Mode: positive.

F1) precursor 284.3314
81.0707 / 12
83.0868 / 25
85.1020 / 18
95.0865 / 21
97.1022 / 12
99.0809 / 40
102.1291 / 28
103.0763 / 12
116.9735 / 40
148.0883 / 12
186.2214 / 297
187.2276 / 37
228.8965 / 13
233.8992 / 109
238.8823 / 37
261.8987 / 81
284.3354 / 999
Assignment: By mass alone: 102.1291 C6H16N+, 85.1020 C6H13+, 83.0868 C6H11+. No formula scored well. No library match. Observed at 9.3 min.

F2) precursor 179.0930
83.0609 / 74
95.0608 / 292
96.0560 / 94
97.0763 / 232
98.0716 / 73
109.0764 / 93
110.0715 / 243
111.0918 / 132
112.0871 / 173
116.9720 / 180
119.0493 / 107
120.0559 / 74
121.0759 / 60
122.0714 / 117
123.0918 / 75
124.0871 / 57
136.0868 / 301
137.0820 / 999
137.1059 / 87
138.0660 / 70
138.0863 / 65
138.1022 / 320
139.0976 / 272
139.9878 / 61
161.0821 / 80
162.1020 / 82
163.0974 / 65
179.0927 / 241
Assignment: Ion C8H11N4O+, likely [M+H]+ of C8H10N4O; structure open. Observed at 9.2 min.
Peaks:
83.0609 C4H7N2+ loss of C4H4N2O
95.0608 C5H7N2+ loss of C3H4N2O
96.0560 C4H6N3+ loss of C4H5NO
97.0763 C5H9N2+ loss of C3H2N2O
98.0716 C4H8N3+ loss of C4H3NO
109.0764 C6H9N2+ loss of C2H2N2O
110.0715 C5H8N3+ loss of C3H3NO
111.0918 C6H11N2+ loss of C2N2O
112.0871 C5H10N3+ loss of C3HNO
120.0559 C6H6N3+ loss of C2H5NO
121.0759 C7H9N2+ loss of CH2N2O
122.0714 C6H8N3+ loss of C2H3NO
123.0918 C7H11N2+ loss of CN2O
124.0871 C6H10N3+ loss of C2HNO
136.0868 C7H10N3+ loss of HNCO
137.0820 C6H9N4+ loss of C2H2O
138.0660 C6H8N3O+ loss of C2H3N
161.0821 C8H9N4+ loss of H2O
179.0927 precursor

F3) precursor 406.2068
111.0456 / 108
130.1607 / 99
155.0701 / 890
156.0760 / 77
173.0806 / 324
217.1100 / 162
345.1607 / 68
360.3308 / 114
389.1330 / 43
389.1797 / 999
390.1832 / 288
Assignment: Tentatively 1,4,7,14,17-pentaoxacyclotricosane-8,13,18,23-tetrone, O=C1CCCCC(=O)OCCOC(=O)CCCCC(=O)OCCOCCO1 or a related isomer (C18H28O9, [M+NH4]+). Observed at 9.4 min.
Peaks:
155.0701 C8H11O3+
173.0806 C8H13O4+
217.1100 C13H15NO2+•
389.1797 C18H29O9+ loss of NH3
Ranked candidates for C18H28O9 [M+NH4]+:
1,4,7,14,17-pentaoxacyclotricosane-8,13,18,23-tetrone, O=C1CCCCC(=O)OCCOC(=O)CCCCC(=O)OCCOCCO1 (0.38)
other (0.62)

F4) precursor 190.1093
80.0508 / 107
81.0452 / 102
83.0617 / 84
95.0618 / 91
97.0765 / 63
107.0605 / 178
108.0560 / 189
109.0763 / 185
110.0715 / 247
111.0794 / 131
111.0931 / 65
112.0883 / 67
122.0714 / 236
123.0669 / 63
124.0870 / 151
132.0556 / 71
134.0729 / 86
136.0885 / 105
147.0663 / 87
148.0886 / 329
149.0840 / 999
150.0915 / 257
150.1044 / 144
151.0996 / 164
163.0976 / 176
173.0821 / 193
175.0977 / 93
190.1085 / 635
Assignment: The ion is C9H12N5+. Observed at 9.3 min.
Peaks:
80.0508 C5H6N+
81.0452 C4H5N2+
83.0617 C4H7N2+
95.0618 C5H7N2+ loss of C4H5N3
97.0765 C5H9N2+ loss of C4H3N3
107.0605 C6H7N2+ loss of C3H5N3
108.0560 C5H6N3+ loss of C4H6N2
109.0763 C6H9N2+ loss of C3H3N3
110.0715 C5H8N3+ loss of C4H4N2
112.0883 C5H10N3+ loss of C4H2N2
122.0714 C6H8N3+ loss of C3H4N2
123.0669 C5H7N4+ loss of C4H5N
124.0870 C6H10N3+ loss of C3H2N2
132.0556 C7H6N3+ loss of C2H6N2
136.0885 C7H10N3+ loss of C2H2N2
147.0663 C7H7N4+ loss of C2H5N
150.0915 C7H10N4+•
163.0976 C8H11N4+ loss of HCN
173.0821 C9H9N4+ loss of NH3
190.1085 precursor

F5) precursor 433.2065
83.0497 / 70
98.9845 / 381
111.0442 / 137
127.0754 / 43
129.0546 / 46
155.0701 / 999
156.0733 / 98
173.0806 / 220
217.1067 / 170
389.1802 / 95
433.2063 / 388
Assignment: Tentatively 1,4,7,14,17,20-hexaoxacyclohexacosane-8,13,21,26-tetrone, O=C1CCCCC(=O)OCCOCCOC(=O)CCCCC(=O)OCCOCCO1 (C20H32O10, [M+H]+). Observed at 9.3 min.
Peaks:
83.0497 C5H7O+
111.0442 C6H7O2+
127.0754 C7H11O2+
129.0546 C6H9O3+
155.0701 C8H11O3+
173.0806 C8H13O4+
217.1067 C10H17O5+
389.1802 C18H29O9+ loss of C2H4O
433.2063 precursor
Ranked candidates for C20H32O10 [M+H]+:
1,4,7,14,17,20-hexaoxacyclohexacosane-8,13,21,26-tetrone, O=C1CCCCC(=O)OCCOCCOC(=O)CCCCC(=O)OCCOCCO1 (0.66)
other (0.34)

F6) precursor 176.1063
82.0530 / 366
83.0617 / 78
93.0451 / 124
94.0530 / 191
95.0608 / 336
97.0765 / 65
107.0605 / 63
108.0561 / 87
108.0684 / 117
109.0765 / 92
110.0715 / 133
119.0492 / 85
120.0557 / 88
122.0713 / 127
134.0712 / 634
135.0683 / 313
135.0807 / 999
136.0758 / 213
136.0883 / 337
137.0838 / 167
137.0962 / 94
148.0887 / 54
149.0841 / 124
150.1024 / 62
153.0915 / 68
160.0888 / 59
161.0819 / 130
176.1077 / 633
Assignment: Best ion formula, uncertain: C11H14NO+. A better scan would help confirm this. Observed at 9.3 min.

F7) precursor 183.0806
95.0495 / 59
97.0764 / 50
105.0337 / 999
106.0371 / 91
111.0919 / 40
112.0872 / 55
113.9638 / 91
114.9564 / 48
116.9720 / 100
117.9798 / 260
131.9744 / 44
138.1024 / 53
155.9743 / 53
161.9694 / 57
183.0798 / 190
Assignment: [M+H]+ of C13H10O, probably Benzophenone, O=C(c1ccccc1)c1ccccc1. Observed at 9.3 min.
Peaks:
95.0495 C6H7O+ loss of C7H4
105.0337 C7H5O+ benzoyl
183.0798 precursor
Ranked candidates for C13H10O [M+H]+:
Benzophenone, O=C(c1ccccc1)c1ccccc1 (0.76)
other (0.24)

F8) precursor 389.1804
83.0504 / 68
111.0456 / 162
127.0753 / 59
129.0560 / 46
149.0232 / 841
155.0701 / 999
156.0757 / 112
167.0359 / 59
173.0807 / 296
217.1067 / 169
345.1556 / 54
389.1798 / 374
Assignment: Tentatively 1,4,7,14,17-pentaoxacyclotricosane-8,13,18,23-tetrone, O=C1CCCCC(=O)OCCOC(=O)CCCCC(=O)OCCOCCO1 (C18H28O9, [M+H]+). Observed at 9.4 min.
Peaks:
83.0504 C5H7O+
111.0456 C6H7O2+
127.0753 C7H11O2+
129.0560 C6H9O3+
149.0232 C8H5O3+
155.0701 C8H11O3+
173.0807 C8H13O4+
217.1067 C10H17O5+
345.1556 C16H25O8+ loss of C2H4O
389.1798 precursor
Ranked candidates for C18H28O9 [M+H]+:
1,4,7,14,17-pentaoxacyclotricosane-8,13,18,23-tetrone, O=C1CCCCC(=O)OCCOC(=O)CCCCC(=O)OCCOCCO1 (0.65)
other (0.35)

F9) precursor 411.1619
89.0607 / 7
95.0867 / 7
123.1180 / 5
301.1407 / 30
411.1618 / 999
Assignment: Ion C18H28NaO9+, likely [M+Na]+ of C18H28O9; structure open. Another ion of the same compound would help confirm this. Observed at 9.3 min.
Peaks:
89.0607 C4H9O2+
95.0867 C7H11+
123.1180 C9H15+
301.1407 C16H22NaO4+
411.1618 precursor

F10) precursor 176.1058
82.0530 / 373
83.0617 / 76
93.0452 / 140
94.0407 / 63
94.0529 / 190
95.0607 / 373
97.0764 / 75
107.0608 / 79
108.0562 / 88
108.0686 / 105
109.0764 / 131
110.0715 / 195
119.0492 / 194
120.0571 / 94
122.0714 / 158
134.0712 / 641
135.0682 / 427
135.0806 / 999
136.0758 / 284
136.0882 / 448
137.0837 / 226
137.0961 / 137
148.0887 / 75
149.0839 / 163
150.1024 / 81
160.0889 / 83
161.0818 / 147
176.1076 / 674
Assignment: Best ion formula, uncertain: C11H14NO+. A better scan would help confirm this. Observed at 9.2 min.

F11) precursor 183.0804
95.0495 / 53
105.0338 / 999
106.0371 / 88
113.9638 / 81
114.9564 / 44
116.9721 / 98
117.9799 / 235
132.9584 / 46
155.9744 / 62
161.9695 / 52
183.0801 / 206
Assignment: [M+H]+ of C13H10O, probably Benzophenone, O=C(c1ccccc1)c1ccccc1. Observed at 9.2 min.
Peaks:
95.0495 C6H7O+ loss of C7H4
105.0338 C7H5O+ benzoyl
183.0801 precursor
Ranked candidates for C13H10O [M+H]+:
Benzophenone, O=C(c1ccccc1)c1ccccc1 (0.77)
other (0.23)

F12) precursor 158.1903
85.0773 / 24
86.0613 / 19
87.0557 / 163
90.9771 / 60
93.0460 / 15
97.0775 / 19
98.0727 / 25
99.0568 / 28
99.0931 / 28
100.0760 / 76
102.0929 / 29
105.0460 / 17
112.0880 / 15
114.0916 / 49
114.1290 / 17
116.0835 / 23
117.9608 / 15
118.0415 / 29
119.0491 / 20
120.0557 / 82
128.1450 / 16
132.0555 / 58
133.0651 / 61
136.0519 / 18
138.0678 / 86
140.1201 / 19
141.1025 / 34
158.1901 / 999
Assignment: By mass alone: 114.1290 C7H16N+. No formula scored well. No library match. Observed at 9.2 min.

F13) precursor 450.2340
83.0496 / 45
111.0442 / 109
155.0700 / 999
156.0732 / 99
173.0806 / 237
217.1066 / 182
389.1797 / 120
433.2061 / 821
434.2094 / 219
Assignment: [M+NH4]+ of C20H32O10, probably 1,4,7,14,17,20-hexaoxacyclohexacosane-8,13,21,26-tetrone, O=C1CCCCC(=O)OCCOCCOC(=O)CCCCC(=O)OCCOCCO1. Observed at 9.3 min.
Peaks:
83.0496 C5H7O+
111.0442 C6H7O2+
155.0700 C8H11O3+
173.0806 C8H13O4+
217.1066 C10H17O5+
389.1797 C18H29O9+ loss of C2H7NO
433.2061 C20H33O10+ loss of NH3
Ranked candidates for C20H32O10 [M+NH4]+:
1,4,7,14,17,20-hexaoxacyclohexacosane-8,13,21,26-tetrone, O=C1CCCCC(=O)OCCOCCOC(=O)CCCCC(=O)OCCOCCO1 (0.74)
other (0.26)

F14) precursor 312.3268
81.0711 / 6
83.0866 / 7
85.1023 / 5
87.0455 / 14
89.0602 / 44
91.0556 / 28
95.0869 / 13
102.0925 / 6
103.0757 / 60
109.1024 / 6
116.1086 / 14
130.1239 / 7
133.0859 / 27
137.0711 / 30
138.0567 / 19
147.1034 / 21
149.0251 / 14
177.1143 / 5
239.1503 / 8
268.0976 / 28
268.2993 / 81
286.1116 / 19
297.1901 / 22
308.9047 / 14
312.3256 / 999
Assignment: Ion C20H42NO+, likely [M+H]+ of C20H41NO; structure open. Observed at 9.3 min.

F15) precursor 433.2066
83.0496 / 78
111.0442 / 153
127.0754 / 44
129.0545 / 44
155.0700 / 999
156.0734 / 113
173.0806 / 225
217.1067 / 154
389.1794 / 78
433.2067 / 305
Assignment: Tentatively 1,4,7,14,17,20-hexaoxacyclohexacosane-8,13,21,26-tetrone, O=C1CCCCC(=O)OCCOCCOC(=O)CCCCC(=O)OCCOCCO1 (C20H32O10, [M+H]+). Class: Carboxylic acids and derivatives. Observed at 9.2 min.
Peaks:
83.0496 C5H7O+
111.0442 C6H7O2+
127.0754 C7H11O2+
129.0545 C6H9O3+
155.0700 C8H11O3+
173.0806 C8H13O4+
217.1067 C10H17O5+
389.1794 C18H29O9+ loss of C2H4O
433.2067 precursor
Ranked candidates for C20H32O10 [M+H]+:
1,4,7,14,17,20-hexaoxacyclohexacosane-8,13,21,26-tetrone, O=C1CCCCC(=O)OCCOCCOC(=O)CCCCC(=O)OCCOCCO1 (0.67)
other (0.33)

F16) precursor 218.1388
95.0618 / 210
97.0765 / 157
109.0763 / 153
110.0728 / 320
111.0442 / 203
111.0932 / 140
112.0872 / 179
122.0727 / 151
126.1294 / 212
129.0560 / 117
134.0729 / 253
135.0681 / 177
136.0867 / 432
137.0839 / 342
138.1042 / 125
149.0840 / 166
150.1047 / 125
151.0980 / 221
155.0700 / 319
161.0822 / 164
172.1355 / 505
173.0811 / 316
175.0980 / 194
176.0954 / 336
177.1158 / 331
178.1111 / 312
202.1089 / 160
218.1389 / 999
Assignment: Best ion formula, uncertain: C10H20NO4+. Observed at 9.3 min.

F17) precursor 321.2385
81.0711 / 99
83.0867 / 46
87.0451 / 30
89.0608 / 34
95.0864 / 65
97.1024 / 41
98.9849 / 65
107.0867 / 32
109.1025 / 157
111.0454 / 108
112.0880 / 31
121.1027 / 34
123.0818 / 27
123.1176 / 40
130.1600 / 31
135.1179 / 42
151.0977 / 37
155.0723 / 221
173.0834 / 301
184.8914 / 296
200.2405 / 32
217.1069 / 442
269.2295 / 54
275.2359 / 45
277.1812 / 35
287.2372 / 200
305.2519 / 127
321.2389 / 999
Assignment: Best ion formula, uncertain: C18H34NaO3+. A better scan would help confirm this. Observed at 9.2 min.

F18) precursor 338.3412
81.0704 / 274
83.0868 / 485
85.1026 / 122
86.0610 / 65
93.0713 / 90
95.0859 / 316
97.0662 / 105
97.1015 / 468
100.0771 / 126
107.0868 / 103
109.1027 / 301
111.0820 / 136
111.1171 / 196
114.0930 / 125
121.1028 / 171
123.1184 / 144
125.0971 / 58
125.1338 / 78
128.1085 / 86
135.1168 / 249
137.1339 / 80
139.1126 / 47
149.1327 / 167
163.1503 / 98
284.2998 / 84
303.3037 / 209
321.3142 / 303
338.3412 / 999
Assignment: Ion C22H44NO+, likely [M+H]+ of C22H43NO; structure open. Class: Fatty Acyls. Observed at 9.4 min.
Peaks:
81.0704 C6H9+
83.0868 C6H11+
85.1026 C6H13+
86.0610 C4H8NO+
93.0713 C7H9+
95.0859 C7H11+
97.0662 C6H9O+
97.1015 C7H13+
100.0771 C5H10NO+
107.0868 C8H11+
109.1027 C8H13+
111.1171 C8H15+
125.0971 C8H13O+
125.1338 C9H17+
128.1085 C7H14NO+
135.1168 C10H15+
137.1339 C10H17+
139.1126 C9H15O+
149.1327 C11H17+
303.3037 C22H39+ loss of H2O + NH3
321.3142 C22H41O+ loss of NH3
338.3412 precursor

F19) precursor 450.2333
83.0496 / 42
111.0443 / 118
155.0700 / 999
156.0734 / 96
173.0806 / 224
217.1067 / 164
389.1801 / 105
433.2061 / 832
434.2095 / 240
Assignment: [M+NH4]+ of C20H32O10, probably 1,4,7,14,17,20-hexaoxacyclohexacosane-8,13,21,26-tetrone, O=C1CCCCC(=O)OCCOCCOC(=O)CCCCC(=O)OCCOCCO1. Observed at 9.2 min.
Peaks:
83.0496 C5H7O+
111.0443 C6H7O2+
155.0700 C8H11O3+
173.0806 C8H13O4+
217.1067 C10H17O5+
389.1801 C18H29O9+ loss of C2H7NO
433.2061 C20H33O10+ loss of NH3
Ranked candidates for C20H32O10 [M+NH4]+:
1,4,7,14,17,20-hexaoxacyclohexacosane-8,13,21,26-tetrone, O=C1CCCCC(=O)OCCOCCOC(=O)CCCCC(=O)OCCOCCO1 (0.74)
other (0.26)

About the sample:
Mass spectrometer: Q Exactive
Study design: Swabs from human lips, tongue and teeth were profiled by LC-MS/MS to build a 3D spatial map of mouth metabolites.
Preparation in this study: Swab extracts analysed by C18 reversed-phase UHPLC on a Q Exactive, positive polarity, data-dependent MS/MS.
Run type: standard
Method: C18 RP-UHPLC, Q Exactive, positive mode
Title: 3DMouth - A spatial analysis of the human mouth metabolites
